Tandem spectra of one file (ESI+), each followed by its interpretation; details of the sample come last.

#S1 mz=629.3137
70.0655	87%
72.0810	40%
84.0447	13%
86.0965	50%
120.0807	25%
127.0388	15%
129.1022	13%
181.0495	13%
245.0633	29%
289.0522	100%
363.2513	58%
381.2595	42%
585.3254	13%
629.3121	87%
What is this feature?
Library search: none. No formula scored well. Losses from the precursor: CO2 to 585.3254. Fragments with one fitting formula: 120.0807 C8H10N+, 86.0965 C5H12N+, 84.0447 C4H6NO+, 72.0810 C4H10N+, 70.0655 C4H8N+. Often a marker: 120.0807 (phenylalanine immonium), 70.0655 (proline immonium); isomers are possible. Observed at 3.3 min.

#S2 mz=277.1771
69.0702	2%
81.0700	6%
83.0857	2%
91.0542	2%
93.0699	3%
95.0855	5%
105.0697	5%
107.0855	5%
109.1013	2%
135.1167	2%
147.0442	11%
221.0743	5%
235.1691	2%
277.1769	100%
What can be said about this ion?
Ion C15H26NaO3+, likely [M+Na]+ of C15H26O3; structure open. Estimated probability 0.82. Observed at 3.3 min.
Peaks:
- 69.0702 = C5H9+
- 81.0700 = C6H9+
- 83.0857 = C6H11+
- 91.0542 = C7H7+
- 93.0699 = C7H9+
- 95.0855 = C7H11+
- 105.0697 = C8H9+
- 107.0855 = C8H11+
- 109.1013 = C8H13+
- 135.1167 = C10H15+
- 235.1691 = C15H23O2+
- 277.1769 = C15H26NaO3+ precursor

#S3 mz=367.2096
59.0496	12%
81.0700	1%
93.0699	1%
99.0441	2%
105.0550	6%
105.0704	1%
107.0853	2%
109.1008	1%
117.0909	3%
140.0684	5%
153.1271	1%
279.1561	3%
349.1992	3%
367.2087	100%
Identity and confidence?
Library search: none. No formula scored well. Losses from the precursor: H2O to 349.1992. Fragments with one fitting formula: 109.1008 C8H13+, 107.0853 C8H11+, 105.0704 C8H9+, 105.0550 C4H9O3+, 93.0699 C7H9+, 81.0700 C6H9+, 59.0496 C3H7O+. Observed at 3.3 min.

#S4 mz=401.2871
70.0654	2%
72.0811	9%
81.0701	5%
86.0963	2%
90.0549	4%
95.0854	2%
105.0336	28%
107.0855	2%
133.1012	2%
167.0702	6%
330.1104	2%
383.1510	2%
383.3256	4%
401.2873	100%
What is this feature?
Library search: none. No formula scored well. Fragments with one fitting formula: 133.1012 C10H13+, 107.0855 C8H11+, 95.0854 C7H11+, 90.0549 C3H8NO2+, 86.0963 C5H12N+, 81.0701 C6H9+, 72.0811 C4H10N+, 70.0654 C4H8N+. Observed at 3.3 min.

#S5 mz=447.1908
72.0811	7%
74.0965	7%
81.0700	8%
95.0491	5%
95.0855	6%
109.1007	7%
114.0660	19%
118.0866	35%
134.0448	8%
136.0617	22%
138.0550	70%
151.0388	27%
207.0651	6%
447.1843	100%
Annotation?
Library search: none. No formula scored well. Fragments with one fitting formula: 118.0866 C5H12NO2+, 109.1007 C8H13+, 95.0855 C7H11+, 81.0700 C6H9+, 74.0965 C4H12N+, 72.0811 C4H10N+. Observed at 3.3 min.

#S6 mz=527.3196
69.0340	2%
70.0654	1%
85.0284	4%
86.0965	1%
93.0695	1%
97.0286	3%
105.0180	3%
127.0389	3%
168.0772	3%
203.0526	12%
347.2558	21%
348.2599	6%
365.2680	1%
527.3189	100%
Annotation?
Ion C26H48NaO9+, likely [M+Na]+ of C26H48O9; structure open. A better scan would help confirm this. Estimated probability 0.72. Observed at 3.3 min.
Peaks:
- 69.0340 = C4H5O+
- 85.0284 = C4H5O2+
- 93.0695 = C7H9+
- 97.0286 = C5H5O2+
- 105.0180 = C3H5O4+
- 127.0389 = C6H7O3+
- 168.0772 = C9H12O3+•
- 203.0526 = C6H12NaO6+
- 347.2558 = C20H36NaO3+
- 527.3189 = C26H48NaO9+ precursor

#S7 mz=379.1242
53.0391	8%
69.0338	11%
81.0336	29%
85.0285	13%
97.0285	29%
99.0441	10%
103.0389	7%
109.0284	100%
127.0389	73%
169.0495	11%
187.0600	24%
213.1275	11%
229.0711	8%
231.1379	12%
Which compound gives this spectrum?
Ion C15H23O11+, likely [M+H]+ of C15H22O11; structure open. Estimated probability 0.84. Observed at 3.4 min.
Peaks:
- 53.0391 = C4H5+
- 69.0338 = C4H5O+
- 81.0336 = C5H5O+
- 85.0285 = C4H5O2+
- 97.0285 = C5H5O2+
- 99.0441 = C5H7O2+
- 103.0389 = C4H7O3+
- 109.0284 = C6H5O2+
- 127.0389 = C6H7O3+
- 169.0495 = C8H9O4+
- 187.0600 = C8H11O5+
- 229.0711 = C10H13O6+

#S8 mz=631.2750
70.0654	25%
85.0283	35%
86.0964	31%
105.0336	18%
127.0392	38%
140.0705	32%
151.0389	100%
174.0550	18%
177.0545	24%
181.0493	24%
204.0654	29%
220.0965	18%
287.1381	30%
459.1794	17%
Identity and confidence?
Ion C34H39N4O8+, likely [M+H]+ of C34H38N4O8; structure open. Likely class: Tetrapyrroles and derivatives. A better scan would help confirm this. Estimated probability 0.88. Observed at 3.4 min.
Candidates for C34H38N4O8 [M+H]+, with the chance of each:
- C=CC1=C(C)C(=Cc2[nH]c(C3c4[nH]c(CC5NC(=O)C(C)=C5CCO)c(C)c4C(=O)C3C(=O)OC)c(CCC(=O)O)c2C)NC1=O (44%)
- C=CC1=C(C)C(c2[nH]c(C3c4[nH]c(Cc5[nH]c(C=O)c(C)c5CCO)c(C)c4C(=O)C3C(=O)OC)c(CCC(=O)O)c2C)NC1=O (3%)
- none of these (53%)
Peaks:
- 70.0654 = C4H8N+
- 85.0283 = C4H5O2+
- 86.0964 = C5H12N+
- 105.0336 = C7H5O+
- 127.0392 = C6H7O3+
- 140.0705 = C7H10NO2+
- 151.0389 = C8H7O3+
- 174.0550 = C10H8NO2+
- 177.0545 = C10H9O3+
- 181.0493 = C9H9O4+
- 204.0654 = C11H10NO3+
- 220.0965 = C12H14NO3+
- 287.1381 = C16H19N2O3+
- 459.1794 = C28H27O6+

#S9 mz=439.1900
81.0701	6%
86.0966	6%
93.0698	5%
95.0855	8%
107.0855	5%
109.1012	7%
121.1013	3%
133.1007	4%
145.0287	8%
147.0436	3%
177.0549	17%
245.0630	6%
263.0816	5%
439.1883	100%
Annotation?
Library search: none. Formula candidates: C21H31N2O6S+ 0.10. Fragments with one fitting formula: 133.1007 C10H13+, 121.1013 C9H13+, 109.1012 C8H13+, 107.0855 C8H11+, 95.0855 C7H11+, 93.0698 C7H9+, 86.0966 C5H12N+, 81.0701 C6H9+. Often a marker: 86.0966 (leucine or isoleucine immonium); isomers are possible. Observed at 3.4 min.

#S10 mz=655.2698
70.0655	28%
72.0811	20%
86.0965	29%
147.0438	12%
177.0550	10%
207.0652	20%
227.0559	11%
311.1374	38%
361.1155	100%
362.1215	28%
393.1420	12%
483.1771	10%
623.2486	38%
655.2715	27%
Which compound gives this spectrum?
Best ion formula, uncertain: C34H40N4NaO8+. Estimated probability 0.57. Observed at 3.4 min.
Candidates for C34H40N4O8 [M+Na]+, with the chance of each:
- C=CC1=C(C)C(Cc2[nH]c(C3c4[nH]c(CC5NC(=O)C(C)=C5CCO)c(C)c4C(=O)C3C(=O)OC)c(CCC(=O)O)c2C)NC1=O (44%)
- none of these (56%)
Peaks:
- 70.0655 = C4H8N+
- 72.0811 = C4H10N+
- 86.0965 = C5H12N+
- 147.0438 = C9H7O2+
- 177.0550 = C10H9O3+
- 623.2486 = C33H36N4NaO7+
- 655.2715 = C34H40N4NaO8+ precursor

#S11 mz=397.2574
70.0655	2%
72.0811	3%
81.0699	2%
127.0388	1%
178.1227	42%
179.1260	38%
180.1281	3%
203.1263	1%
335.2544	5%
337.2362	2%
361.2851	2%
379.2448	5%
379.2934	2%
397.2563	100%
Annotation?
Best ion formula, uncertain: C22H37O6+. A better scan would help confirm this. Observed at 3.4 min.

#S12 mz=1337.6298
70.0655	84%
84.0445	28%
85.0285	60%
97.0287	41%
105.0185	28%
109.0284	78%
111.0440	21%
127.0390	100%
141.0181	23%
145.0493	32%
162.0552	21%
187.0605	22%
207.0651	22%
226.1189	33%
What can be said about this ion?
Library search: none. No formula scored well. Fragments with one fitting formula: 105.0185 C3H5O4+, 97.0287 C5H5O2+, 85.0285 C4H5O2+, 84.0445 C4H6NO+, 70.0655 C4H8N+. Often a marker: 84.0445 (glutamate or glutamine fragment), 70.0655 (proline immonium); isomers are possible. Observed at 3.5 min.

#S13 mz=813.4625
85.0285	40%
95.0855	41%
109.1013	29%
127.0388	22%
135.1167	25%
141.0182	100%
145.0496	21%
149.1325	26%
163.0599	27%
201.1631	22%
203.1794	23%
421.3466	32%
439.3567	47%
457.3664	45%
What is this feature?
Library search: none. No formula scored well. Fragments with one fitting formula: 149.1325 C11H17+, 135.1167 C10H15+, 109.1013 C8H13+, 95.0855 C7H11+, 85.0285 C4H5O2+. Observed at 3.5 min.

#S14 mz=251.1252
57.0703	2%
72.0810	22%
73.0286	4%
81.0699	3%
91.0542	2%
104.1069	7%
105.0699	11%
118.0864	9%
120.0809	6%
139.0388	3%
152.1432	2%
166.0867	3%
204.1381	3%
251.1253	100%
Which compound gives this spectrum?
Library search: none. No formula scored well. Fragments with one fitting formula: 120.0809 C8H10N+, 118.0864 C5H12NO2+, 104.1069 C5H14NO+, 81.0699 C6H9+, 73.0286 C3H5O2+, 72.0810 C4H10N+, 57.0703 C4H9+. Often a marker: 120.0809 (phenylalanine immonium), 104.1069 (choline); isomers are possible. Observed at 3.5 min.

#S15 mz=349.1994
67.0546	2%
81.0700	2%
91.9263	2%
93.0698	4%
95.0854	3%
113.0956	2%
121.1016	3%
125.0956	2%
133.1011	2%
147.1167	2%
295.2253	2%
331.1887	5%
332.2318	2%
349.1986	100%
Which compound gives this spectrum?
Best ion formula, uncertain: C20H29O5+. Estimated probability 0.76. Observed at 3.5 min.
Peaks:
- 67.0546 = C5H7+
- 81.0700 = C6H9+
- 93.0698 = C7H9+
- 95.0854 = C7H11+
- 113.0956 = C7H13O+
- 121.1016 = C9H13+
- 125.0956 = C8H13O+
- 133.1011 = C10H13+
- 147.1167 = C11H15+
- 331.1887 = C20H27O4+
- 349.1986 = C20H29O5+ precursor

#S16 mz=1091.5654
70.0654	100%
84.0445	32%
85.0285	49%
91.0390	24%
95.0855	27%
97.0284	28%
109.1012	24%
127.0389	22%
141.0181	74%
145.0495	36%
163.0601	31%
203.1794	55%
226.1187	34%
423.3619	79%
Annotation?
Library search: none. No formula scored well. Fragments with one fitting formula: 109.1012 C8H13+, 95.0855 C7H11+, 91.0390 C3H7O3+, 85.0285 C4H5O2+, 84.0445 C4H6NO+, 70.0654 C4H8N+. Often a marker: 84.0445 (glutamate or glutamine fragment), 70.0654 (proline immonium); isomers are possible. Observed at 3.5 min.

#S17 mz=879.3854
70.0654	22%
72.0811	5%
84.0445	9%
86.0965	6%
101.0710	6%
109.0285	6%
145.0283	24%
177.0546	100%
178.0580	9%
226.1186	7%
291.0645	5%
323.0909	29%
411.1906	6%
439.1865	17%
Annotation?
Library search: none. No formula scored well. Fragments with one fitting formula: 101.0710 C4H9N2O+, 86.0965 C5H12N+, 84.0445 C4H6NO+, 72.0811 C4H10N+, 70.0654 C4H8N+. Often a marker: 70.0654 (proline immonium); isomers are possible. Observed at 3.5 min.

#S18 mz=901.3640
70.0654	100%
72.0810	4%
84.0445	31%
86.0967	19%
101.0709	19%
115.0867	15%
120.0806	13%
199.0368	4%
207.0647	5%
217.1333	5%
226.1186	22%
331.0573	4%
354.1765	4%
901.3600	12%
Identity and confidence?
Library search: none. No formula scored well. Fragments with one fitting formula: 120.0806 C8H10N+, 115.0867 C5H11N2O+, 101.0709 C4H9N2O+, 86.0967 C5H12N+, 84.0445 C4H6NO+, 70.0654 C4H8N+. Often a marker: 86.0967 (leucine or isoleucine immonium), 84.0445 (glutamate or glutamine fragment), 70.0654 (proline immonium); isomers are possible. Observed at 3.5 min.

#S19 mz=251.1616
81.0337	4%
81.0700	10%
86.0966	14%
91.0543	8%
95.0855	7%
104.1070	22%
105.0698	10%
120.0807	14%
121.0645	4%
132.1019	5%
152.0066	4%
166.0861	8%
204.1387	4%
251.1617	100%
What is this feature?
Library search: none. No formula scored well. Fragments with one fitting formula: 104.1070 C5H14NO+, 95.0855 C7H11+, 86.0966 C5H12N+, 81.0700 C6H9+. Often a marker: 104.1070 (choline), 86.0966 (leucine or isoleucine immonium); isomers are possible. Observed at 3.5 min.

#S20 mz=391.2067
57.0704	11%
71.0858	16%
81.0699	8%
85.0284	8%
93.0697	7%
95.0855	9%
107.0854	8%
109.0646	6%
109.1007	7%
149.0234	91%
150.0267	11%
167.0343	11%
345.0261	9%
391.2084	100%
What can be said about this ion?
Best ion formula, uncertain: C20H32NaO6+. Estimated probability 0.67. Observed at 3.5 min.
Peaks:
- 57.0704 = C4H9+
- 71.0858 = C5H11+
- 81.0699 = C6H9+
- 85.0284 = C4H5O2+
- 93.0697 = C7H9+
- 95.0855 = C7H11+
- 107.0854 = C8H11+
- 109.0646 = C7H9O+
- 109.1007 = C8H13+
- 149.0234 = C8H5O3+
- 167.0343 = C8H7O4+
- 391.2084 = C20H32NaO6+ precursor

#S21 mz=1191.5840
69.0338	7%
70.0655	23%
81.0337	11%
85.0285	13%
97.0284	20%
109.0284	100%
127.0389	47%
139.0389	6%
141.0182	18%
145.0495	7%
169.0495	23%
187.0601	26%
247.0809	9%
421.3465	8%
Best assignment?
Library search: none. No formula scored well. Fragments with one fitting formula: 85.0285 C4H5O2+, 81.0337 C5H5O+, 70.0655 C4H8N+, 69.0338 C4H5O+. Often a marker: 70.0655 (proline immonium); isomers are possible. Observed at 3.5 min.

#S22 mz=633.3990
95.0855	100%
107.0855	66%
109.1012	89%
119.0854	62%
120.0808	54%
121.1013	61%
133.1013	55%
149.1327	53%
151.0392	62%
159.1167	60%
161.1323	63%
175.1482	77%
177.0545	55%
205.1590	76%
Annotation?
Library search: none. No formula scored well. Fragments with one fitting formula: 161.1323 C12H17+, 159.1167 C12H15+, 149.1327 C11H17+, 133.1013 C10H13+, 121.1013 C9H13+, 120.0808 C8H10N+, 119.0854 C9H11+, 109.1012 C8H13+, 107.0855 C8H11+, 95.0855 C7H11+. Often a marker: 120.0808 (phenylalanine immonium); isomers are possible. Observed at 3.5 min.

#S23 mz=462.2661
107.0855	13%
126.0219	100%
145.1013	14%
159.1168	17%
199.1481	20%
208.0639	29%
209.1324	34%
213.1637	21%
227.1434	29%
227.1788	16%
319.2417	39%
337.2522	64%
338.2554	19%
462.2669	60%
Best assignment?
Best ion formula, uncertain: C26H40NO4S+. Estimated probability 0.64. Observed at 3.5 min.
Peaks:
- 107.0855 = C8H11+
- 126.0219 = C2H8NO3S+
- 145.1013 = C11H13+
- 159.1168 = C12H15+
- 199.1481 = C15H19+
- 208.0639 = C7H14NO4S+
- 209.1324 = C16H17+
- 213.1637 = C16H21+
- 227.1434 = C16H19O+
- 227.1788 = C17H23+
- 319.2417 = C24H31+
- 337.2522 = C24H33O+
- 462.2669 = C26H40NO4S+ precursor

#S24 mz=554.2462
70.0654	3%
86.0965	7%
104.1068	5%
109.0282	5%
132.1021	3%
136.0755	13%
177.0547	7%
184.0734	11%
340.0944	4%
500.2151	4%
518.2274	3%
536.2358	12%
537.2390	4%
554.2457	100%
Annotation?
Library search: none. Formula candidates: C27H37N3NaO8+ 0.10. Losses from the precursor: H2O to 536.2358, 2 H2O to 518.2274, 3 H2O to 500.2151. Fragments with one fitting formula: 132.1021 C6H14NO2+, 104.1068 C5H14NO+, 86.0965 C5H12N+, 70.0654 C4H8N+. Often a marker: 104.1068 (choline), 70.0654 (proline immonium); isomers are possible. Observed at 3.6 min.

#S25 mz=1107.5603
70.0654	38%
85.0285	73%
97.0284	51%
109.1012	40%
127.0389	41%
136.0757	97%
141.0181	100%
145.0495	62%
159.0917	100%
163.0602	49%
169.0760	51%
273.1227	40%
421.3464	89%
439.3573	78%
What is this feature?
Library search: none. No formula scored well. Fragments with one fitting formula: 159.0917 C10H11N2+, 109.1012 C8H13+, 85.0285 C4H5O2+, 70.0654 C4H8N+. Often a marker: 159.0917 (tryptophan immonium), 70.0654 (proline immonium); isomers are possible. Observed at 3.6 min.

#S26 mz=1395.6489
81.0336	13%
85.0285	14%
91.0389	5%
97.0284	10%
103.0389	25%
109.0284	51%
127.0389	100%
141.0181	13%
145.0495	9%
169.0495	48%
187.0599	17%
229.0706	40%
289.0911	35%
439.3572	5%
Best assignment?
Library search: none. No formula scored well. Fragments with one fitting formula: 103.0389 C4H7O3+, 85.0285 C4H5O2+. Observed at 3.6 min.

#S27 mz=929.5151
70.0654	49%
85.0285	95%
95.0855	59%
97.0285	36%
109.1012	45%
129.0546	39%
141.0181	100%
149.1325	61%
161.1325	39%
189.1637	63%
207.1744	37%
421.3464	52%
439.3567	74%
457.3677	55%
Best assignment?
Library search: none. No formula scored well. Fragments with one fitting formula: 161.1325 C12H17+, 149.1325 C11H17+, 109.1012 C8H13+, 95.0855 C7H11+, 85.0285 C4H5O2+, 70.0654 C4H8N+. Often a marker: 70.0654 (proline immonium); isomers are possible. Observed at 3.6 min.

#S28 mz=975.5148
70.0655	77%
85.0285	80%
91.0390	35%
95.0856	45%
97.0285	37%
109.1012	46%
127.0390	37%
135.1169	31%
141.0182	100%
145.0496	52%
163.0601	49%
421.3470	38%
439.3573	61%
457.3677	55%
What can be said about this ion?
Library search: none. No formula scored well. Fragments with one fitting formula: 135.1169 C10H15+, 109.1012 C8H13+, 95.0856 C7H11+, 91.0390 C3H7O3+, 85.0285 C4H5O2+, 70.0655 C4H8N+. Often a marker: 70.0655 (proline immonium); isomers are possible. Observed at 3.6 min.

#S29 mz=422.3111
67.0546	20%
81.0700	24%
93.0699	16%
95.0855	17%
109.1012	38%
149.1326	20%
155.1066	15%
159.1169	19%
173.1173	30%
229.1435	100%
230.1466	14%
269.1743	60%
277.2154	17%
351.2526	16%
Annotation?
Probably MG 18:1;O3, C21H40O7, as [M+NH4]+. Estimated probability 0.73. Observed at 3.6 min.
Peaks:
- 67.0546 = C5H7+
- 81.0700 = C6H9+
- 93.0699 = C7H9+
- 95.0855 = C7H11+
- 109.1012 = C8H13+
- 149.1326 = C11H17+
- 155.1066 = C9H15O2+
- 159.1169 = C12H15+
- 173.1173 = C9H17O3+
- 229.1435 = C12H21O4+
- 277.2154 = C18H29O2+
- 351.2526 = C21H35O4+

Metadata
Source: Mus musculus
Acquired on: Q Exactive
Study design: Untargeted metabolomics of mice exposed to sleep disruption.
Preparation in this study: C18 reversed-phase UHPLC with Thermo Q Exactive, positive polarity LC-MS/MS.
Treatment: sleep disruption (group not specified)
Strain: C57BL/6N
Method: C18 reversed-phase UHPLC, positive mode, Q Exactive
Project: ONR MouseStudy
Keywords: Sleep disruption
Repository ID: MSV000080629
